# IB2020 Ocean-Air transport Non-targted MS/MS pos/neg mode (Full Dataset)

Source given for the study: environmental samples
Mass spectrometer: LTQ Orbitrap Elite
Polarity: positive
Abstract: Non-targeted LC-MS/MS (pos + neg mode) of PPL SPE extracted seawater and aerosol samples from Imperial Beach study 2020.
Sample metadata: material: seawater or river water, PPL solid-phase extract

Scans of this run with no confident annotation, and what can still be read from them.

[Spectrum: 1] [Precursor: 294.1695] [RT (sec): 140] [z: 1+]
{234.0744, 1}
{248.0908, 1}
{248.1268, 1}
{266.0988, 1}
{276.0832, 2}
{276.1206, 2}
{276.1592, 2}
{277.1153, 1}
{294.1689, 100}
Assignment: Likely metal adduct ion. A better scan would help confirm this. Estimated probability 0.70.

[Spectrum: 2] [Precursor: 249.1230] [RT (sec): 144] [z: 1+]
{231.1117, 96} <C13H15N2O2+ (loss of H2O)>
{249.1224, 100} <C13H17N2O3+ precursor>
Assignment: Likely formula C13H16N2O3 ([M+H]+, ion C13H17N2O3+). A better scan would help confirm this. Estimated probability 0.86.
Chance of each structure for C13H16N2O3 [M+H]+: COc1ccc(C(O)c2nccn2C)cc1OC, p=10%; (2,4-dimethoxyphenyl)-(1-methylimidazol-2-yl)methanol, COc1ccc(C(O)c2nccn2C)c(OC)c1, p=3%; not listed, p=87%

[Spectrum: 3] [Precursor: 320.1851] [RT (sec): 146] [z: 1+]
{130.0856, 1} <C6H12NO2+>
{168.1015, 1} <C9H14NO2+>
{202.1223, 1}
{221.0905, 1}
{230.1180, 1}
{230.1532, 14} <C15H20NO+ (loss of C3H6O3)>
{232.0977, 1}
{246.1482, 4} <C15H20NO2+ (loss of C3H6O2)>
{248.1278, 1}
{256.1336, 1}
{258.1481, 10} <C16H20NO2+ (loss of C2H6O2)>
{260.0931, 1}
{274.1063, 2}
{274.1457, 1}
{276.1582, 7} <C16H22NO3+ (loss of C2H4O)>
{292.1169, 1}
{302.1129, 7}
{302.1425, 2}
{302.1772, 1}
{303.0963, 1}
{303.1324, 1}
{320.1844, 100} <C18H26NO4+ precursor>
Assignment: Ion formula probably C18H26NO4+. Estimated probability 0.69.

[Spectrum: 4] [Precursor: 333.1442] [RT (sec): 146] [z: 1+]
{255.1113, 1} <C15H15N2O2+ (loss of C2H6O3)>
{259.1045, 1}
{271.1065, 1} <C15H15N2O3+ (loss of C2H6O2)>
{271.1415, 1}
{273.0835, 1}
{273.1217, 3} <C15H17N2O3+ (loss of C2H4O2)>
{283.1055, 1} <C16H15N2O3+ (loss of CH6O2)>
{287.0982, 2}
{287.1351, 2}
{289.1170, 1} <C15H17N2O4+ (loss of C2H4O)>
{289.1559, 1}
{289.1897, 1}
{301.0853, 1}
{301.1169, 15} <C16H17N2O4+ (loss of CH4O)>
{305.1118, 1} <C15H17N2O5+ (loss of C2H4)>
{305.1485, 1} <C16H21N2O4+ (loss of CO)>
{315.0596, 1}
{315.0955, 3}
{315.1320, 13} <C17H19N2O4+ (loss of H2O)>
{315.1664, 1}
{316.1164, 1} <C17H18NO5+ (loss of NH3)>
{333.1429, 100} <C17H21N2O5+ precursor>
Assignment: Likely formula C17H20N2O5 ([M+H]+, ion C17H21N2O5+). Estimated probability 0.84.

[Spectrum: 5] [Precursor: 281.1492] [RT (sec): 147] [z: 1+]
{147.0911, 3} <C9H11N2+>
{165.1018, 2} <C9H13N2O+>
{221.0941, 1}
{221.1284, 1}
{222.1130, 1}
{235.1113, 1}
{236.0911, 1} <C12H14NO4+ (loss of C2H7N)>
{237.1240, 1}
{249.0953, 2}
{249.1209, 2}
{253.1201, 1}
{263.1026, 4}
{263.1379, 5} <C14H19N2O3+ (loss of H2O)>
{264.1219, 1} <C14H18NO4+ (loss of NH3)>
{281.1486, 100} <C14H21N2O4+ precursor>
Assignment: Ion formula probably C14H21N2O4+. Estimated probability 0.78.

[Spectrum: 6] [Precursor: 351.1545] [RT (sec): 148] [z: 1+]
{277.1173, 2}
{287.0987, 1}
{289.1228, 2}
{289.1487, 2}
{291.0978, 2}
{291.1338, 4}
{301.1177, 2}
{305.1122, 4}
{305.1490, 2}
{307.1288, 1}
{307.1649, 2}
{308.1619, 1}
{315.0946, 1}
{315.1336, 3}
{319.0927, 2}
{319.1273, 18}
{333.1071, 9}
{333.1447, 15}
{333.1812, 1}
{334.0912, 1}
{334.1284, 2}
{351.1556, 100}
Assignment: Precursor loses CH4O to 319.1273, CH2O2 to 305.1490, C2H6O to 305.1122. No confident formula. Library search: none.

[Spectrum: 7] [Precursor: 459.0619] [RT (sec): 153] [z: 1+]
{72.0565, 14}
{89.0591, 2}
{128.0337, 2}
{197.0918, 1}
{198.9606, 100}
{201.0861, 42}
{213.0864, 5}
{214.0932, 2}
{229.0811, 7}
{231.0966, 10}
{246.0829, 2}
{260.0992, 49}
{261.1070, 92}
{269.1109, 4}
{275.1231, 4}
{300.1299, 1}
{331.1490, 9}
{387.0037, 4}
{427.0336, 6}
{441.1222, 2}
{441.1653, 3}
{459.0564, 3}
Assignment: Tentative formulas, best first: C18H20ClN2O8S+ (89% of fragment height). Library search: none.

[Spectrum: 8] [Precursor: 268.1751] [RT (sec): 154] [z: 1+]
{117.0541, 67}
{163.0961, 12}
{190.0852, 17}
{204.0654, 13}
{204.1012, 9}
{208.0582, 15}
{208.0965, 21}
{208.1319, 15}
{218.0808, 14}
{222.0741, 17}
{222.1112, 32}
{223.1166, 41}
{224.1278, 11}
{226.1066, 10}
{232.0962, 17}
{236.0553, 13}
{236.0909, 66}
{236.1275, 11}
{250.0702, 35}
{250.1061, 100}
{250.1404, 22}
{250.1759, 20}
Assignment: Ion formula C11H26NO6+; adduct and structure open. A better scan would help confirm this.

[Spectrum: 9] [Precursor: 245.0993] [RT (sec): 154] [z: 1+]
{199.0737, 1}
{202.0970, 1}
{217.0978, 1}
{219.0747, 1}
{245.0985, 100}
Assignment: Ion formula C9H18NaO6+; adduct and structure open. Another ion of the same compound would help confirm this.

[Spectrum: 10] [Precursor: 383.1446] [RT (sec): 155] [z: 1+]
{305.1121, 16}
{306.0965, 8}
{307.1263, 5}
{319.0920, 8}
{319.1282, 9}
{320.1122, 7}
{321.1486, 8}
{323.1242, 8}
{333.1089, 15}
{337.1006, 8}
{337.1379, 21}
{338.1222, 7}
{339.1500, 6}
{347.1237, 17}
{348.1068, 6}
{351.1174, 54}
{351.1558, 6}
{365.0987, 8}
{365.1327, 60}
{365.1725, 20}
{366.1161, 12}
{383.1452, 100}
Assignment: Precursor loses NH3 to 366.1161, H2O to 365.1327, CH4O to 351.1174, CH2O2 to 337.1379. Tentative formulas, best first: C17H23N2O8+ (60% of fragment height). Top candidate: [M+H]+ of C17H22N2O8. Under C17H23N2O8+: fragments: 366.1161 C17H20NO8+, 365.1327 C17H21N2O7+, 351.1174 C16H19N2O7+, 348.1068 C17H18NO7+, 338.1222 C16H20NO7+, 337.1379 C16H21N2O6+, 337.1006 C15H17N2O7+, 320.1122 C16H18NO6+, 319.1282 C16H19N2O5+, 307.1263 C15H19N2O5+, 306.0965 C15H16NO6+, 305.1121 C15H17N2O5+. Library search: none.

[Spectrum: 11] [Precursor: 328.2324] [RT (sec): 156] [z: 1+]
{87.0436, 2}
{89.0592, 73} <C4H9O2+>
{90.0624, 2}
{107.0698, 4} <C4H11O3+>
{133.0854, 100} <C6H13O3+>
{134.0889, 5}
{145.0488, 4} <C6H9O4+>
{151.0957, 4}
{177.1115, 32} <C8H17O4+>
{178.1142, 2}
{184.1327, 5}
{195.1220, 9} <C8H19O5+>
{221.1372, 2}
{239.1481, 11} <C10H23O6+ (loss of C4H11NO)>
{250.1064, 1}
{254.1384, 3}
{283.1741, 88} <C12H27O7+ (loss of C2H7N)>
{284.1772, 10}
{292.1165, 2}
{310.0918, 2}
{310.1284, 4}
{310.1653, 2}
Assignment: Tentatively CCOCCOCCOCCOCCOCCOCCO (C14H30O7, [M+NH4]+). Likely class: Organooxygen compounds. Estimated probability 0.61.
Chance of each structure for C14H30O7 [M+NH4]+: CCOCCOCCOCCOCCOCCOCCO, p=61%; not listed, p=39%

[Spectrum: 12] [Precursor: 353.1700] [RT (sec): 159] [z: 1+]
{127.0384, 6} <C6H7O3+>
{145.0489, 3} <C6H9O4+>
{219.1125, 1} <C12H15N2O2+>
{279.1346, 1}
{289.1143, 1}
{290.1001, 1} <C15H16NO5+ (loss of C2H9NO)>
{291.1340, 1}
{293.1114, 1} <C14H17N2O5+ (loss of C3H8O)>
{293.1491, 1}
{303.0964, 1}
{307.1269, 2} <C15H19N2O5+ (loss of C2H6O)>
{308.1121, 1} <C15H18NO6+ (loss of C2H7N)>
{309.1429, 1} <C15H21N2O5+ (loss of C2H4O)>
{317.1122, 1}
{318.0961, 1}
{321.1064, 2}
{321.1430, 1} <C16H21N2O5+ (loss of CH4O)>
{335.1216, 5}
{335.1591, 3} <C17H23N2O5+ (loss of H2O)>
{336.1058, 1}
{353.1702, 100} <C17H25N2O6+ precursor>
Assignment: Ion formula probably C17H25N2O6+. Another ion of the same compound would help confirm this. Estimated probability 0.53.

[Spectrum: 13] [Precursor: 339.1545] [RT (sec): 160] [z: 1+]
{221.0927, 1}
{247.1075, 1}
{261.1245, 1}
{263.1374, 1} <C14H19N2O3+ (loss of C2H4O3)>
{265.1187, 1}
{275.1032, 3}
{276.1233, 1}
{279.0977, 1}
{279.1322, 2} <C14H19N2O4+ (loss of C2H4O2)>
{289.1170, 3} <C15H17N2O4+ (loss of CH6O2)>
{293.1121, 2} <C14H17N2O5+ (loss of C2H6O)>
{293.1450, 2}
{294.1300, 1}
{303.0948, 1}
{303.1317, 3} <C16H19N2O4+ (loss of 2 H2O)>
{307.0928, 2}
{307.1272, 21} <C15H19N2O5+ (loss of CH4O)>
{321.1070, 5}
{321.1424, 25} <C16H21N2O5+ (loss of H2O)>
{322.0902, 1}
{322.1261, 2} <C16H20NO6+ (loss of NH3)>
{339.1526, 100} <C16H23N2O6+ precursor>
Assignment: Likely formula C16H22N2O6 ([M+H]+, ion C16H23N2O6+). Estimated probability 0.70.

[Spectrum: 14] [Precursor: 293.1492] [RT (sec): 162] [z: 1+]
{130.0856, 3} <C6H12NO2+>
{136.0748, 1} <C8H10NO+>
{147.0909, 1} <C9H11N2+>
{206.1039, 3} <C11H14N2O2+•>
{217.0972, 1}
{233.0916, 1} <C12H13N2O3+ (loss of C3H8O)>
{243.1120, 1} <C14H15N2O2+ (loss of CH6O2)>
{247.1110, 2}
{247.1452, 1}
{248.0906, 1} <C13H14NO4+ (loss of C2H7N)>
{248.1263, 1} <C14H18NO3+ (loss of CH3NO)>
{249.1228, 1} <C13H17N2O3+ (loss of C2H4O)>
{249.1582, 1} <C14H21N2O2+ (loss of CO2)>
{261.0869, 1}
{261.1223, 4} <C14H17N2O3+ (loss of CH4O)>
{265.1198, 1}
{265.1545, 4}
{275.1051, 5}
{275.1385, 9} <C15H19N2O3+ (loss of H2O)>
{276.0849, 1}
{276.1219, 1} <C15H18NO4+ (loss of NH3)>
{293.1494, 100} <C15H21N2O4+ precursor>
Assignment: Ion formula probably C15H21N2O4+. Estimated probability 0.84.

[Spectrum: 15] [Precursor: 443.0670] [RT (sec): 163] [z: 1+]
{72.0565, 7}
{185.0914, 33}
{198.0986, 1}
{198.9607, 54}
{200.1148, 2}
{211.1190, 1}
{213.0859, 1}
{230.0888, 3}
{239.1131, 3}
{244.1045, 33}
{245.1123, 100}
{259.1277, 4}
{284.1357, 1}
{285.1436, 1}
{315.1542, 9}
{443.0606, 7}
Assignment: Tentative formulas, best first: C18H20ClN2O7S+ (88% of fragment height). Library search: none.

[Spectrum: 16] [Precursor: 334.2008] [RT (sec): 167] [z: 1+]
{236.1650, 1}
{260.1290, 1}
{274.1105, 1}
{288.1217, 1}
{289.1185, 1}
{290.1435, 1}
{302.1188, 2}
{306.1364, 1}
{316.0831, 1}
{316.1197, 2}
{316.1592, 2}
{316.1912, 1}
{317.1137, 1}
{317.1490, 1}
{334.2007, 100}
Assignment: Ion formula probably C19H28NO4+. This spectrum alone may not be enough to confirm it.

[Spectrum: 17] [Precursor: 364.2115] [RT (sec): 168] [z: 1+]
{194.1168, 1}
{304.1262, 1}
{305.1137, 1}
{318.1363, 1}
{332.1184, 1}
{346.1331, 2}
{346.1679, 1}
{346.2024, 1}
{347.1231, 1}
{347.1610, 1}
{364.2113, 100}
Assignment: Ion formula C20H30NO5+; adduct and structure open. A better scan would help confirm this.

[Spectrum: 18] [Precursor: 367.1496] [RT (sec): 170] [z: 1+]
{164.0700, 4} <C9H10NO2+>
{196.0959, 8} <C10H14NO3+>
{289.1185, 4}
{293.1126, 5} <C14H17N2O5+ (loss of C3H6O2)>
{303.1331, 4} <C16H19N2O4+ (loss of CH2O2 + H2O)>
{304.1172, 3} <C16H18NO5+ (loss of CH5NO2)>
{305.1501, 4}
{307.1267, 8} <C15H19N2O5+ (loss of C2H4O2)>
{317.1111, 8} <C16H17N2O5+ (loss of CH6O2)>
{321.1071, 5} <C15H17N2O6+ (loss of C2H6O)>
{321.1421, 9} <C16H21N2O5+ (loss of CH2O2)>
{322.1262, 4} <C16H20NO6+ (loss of CH3NO)>
{323.1571, 4}
{331.1252, 7}
{332.1151, 3}
{335.1225, 29} <C16H19N2O6+ (loss of CH4O)>
{335.1596, 3}
{349.0996, 8}
{349.1373, 40} <C17H21N2O6+ (loss of H2O)>
{349.1758, 9}
{350.1218, 6} <C17H20NO7+ (loss of NH3)>
{367.1471, 100} <C17H23N2O7+ precursor>
Assignment: Ion formula probably C17H23N2O7+. This spectrum alone may not be enough to confirm it. Estimated probability 0.63.
Chance of each structure for C17H22N2O7 [M+H]+: Tryptophan 2-C-mannoside, NC(Cc1c(C2OC(CO)C(O)C(O)C2O)[nH]c2ccccc12)C(=O)O, p=32%; O=C(O)C1Cc2c([nH]c3ccccc23)C(C(O)C(O)C(O)C(O)CO)N1, p=5%; 1-beta-D-Glucopyranosyl-L-tryptophan, NC(Cc1cn(C2OC(CO)C(O)C(O)C2O)c2ccccc12)C(=O)O, p=3%; not listed, p=60%

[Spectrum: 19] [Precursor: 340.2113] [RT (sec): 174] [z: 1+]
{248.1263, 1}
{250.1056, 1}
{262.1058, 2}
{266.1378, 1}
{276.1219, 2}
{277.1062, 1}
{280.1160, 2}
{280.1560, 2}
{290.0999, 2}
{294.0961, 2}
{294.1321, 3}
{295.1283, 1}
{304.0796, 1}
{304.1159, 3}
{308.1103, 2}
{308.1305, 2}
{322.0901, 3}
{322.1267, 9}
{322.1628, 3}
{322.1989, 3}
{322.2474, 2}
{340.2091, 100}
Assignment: Likely calcium adduct ion: CaC12H34N3O5+. Estimated probability 0.52.

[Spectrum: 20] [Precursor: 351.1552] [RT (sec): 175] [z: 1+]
{273.1201, 2} <C12H19NO6+•>
{275.1376, 7} <C15H19N2O3+ (loss of C2H4O3)>
{277.1194, 3}
{287.0979, 2}
{288.1203, 2}
{291.0950, 3}
{291.1317, 3} <C15H19N2O4+ (loss of C2H4O2)>
{301.1160, 3} <C16H17N2O4+ (loss of CH6O2)>
{305.1104, 3}
{305.1468, 4}
{306.1317, 2} <C16H20NO5+ (loss of CH3NO)>
{307.1632, 2} <C16H23N2O4+ (loss of CO2)>
{309.1086, 2}
{315.1294, 2}
{319.0916, 3}
{319.1270, 13} <C16H19N2O5+ (loss of CH4O)>
{323.1242, 1}
{333.1053, 7}
{333.1420, 16} <C17H21N2O5+ (loss of H2O)>
{333.1805, 2}
{334.1262, 3} <C17H20NO6+ (loss of NH3)>
{351.1523, 100} <C17H23N2O6+ precursor>
Assignment: Ion formula probably C17H23N2O6+. Estimated probability 0.75.

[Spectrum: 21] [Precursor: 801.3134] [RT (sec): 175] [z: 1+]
{96.0438, 4} <C5H6NO+>
{97.0276, 3}
{98.0595, 4}
{99.0434, 5} <C5H7O2+>
{109.0277, 17} <C6H5O2+>
{116.0699, 27} <C5H10NO2+>
{126.0542, 9} <C6H8NO2+>
{127.0381, 12} <C6H7O3+>
{134.0806, 14} <C5H12NO3+>
{138.0543, 100} <C7H8NO2+>
{144.0648, 9} <C6H10NO3+>
{145.0490, 2}
{159.0643, 4} <C7H11O4+>
{168.0647, 34} <C8H10NO3+>
{169.0489, 3}
{186.0751, 13} <C8H12NO4+>
{187.0594, 5} <C8H11O5+>
{212.0907, 38} <C10H14NO4+>
{219.0849, 4} <C9H15O6+>
{242.1010, 11} <C11H16NO5+>
{246.0961, 22} <C10H16NO6+>
{259.1273, 6} <C11H19N2O5+>
Assignment: Ion formula probably C32H53N2O21+. Estimated probability 0.65.

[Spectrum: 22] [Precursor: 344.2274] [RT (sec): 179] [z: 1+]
{89.0590, 84} <C4H9O2+>
{130.0854, 10}
{133.0852, 100} <C6H13O3+>
{177.1112, 24} <C8H17O4+>
{212.0899, 8}
{220.0953, 11}
{231.1331, 16}
{266.1010, 15}
{280.1183, 13}
{282.1221, 11}
{284.1115, 9}
{294.0943, 8}
{298.1237, 8}
{308.1100, 14}
{308.1482, 7}
{312.0974, 12}
{316.1195, 11}
{326.1182, 22}
{326.1530, 13}
{326.1938, 11}
{327.1332, 12}
{327.1978, 21}
Assignment: Tentatively heptaethylene glycol, OCCOCCOCCOCCOCCOCCOCCO (C14H30O8, [M+NH4]+). Likely class: Organooxygen compounds. Estimated probability 0.61.
Chance of each structure for C14H30O8 [M+NH4]+: heptaethylene glycol, OCCOCCOCCOCCOCCOCCOCCO, p=61%; not listed, p=39%
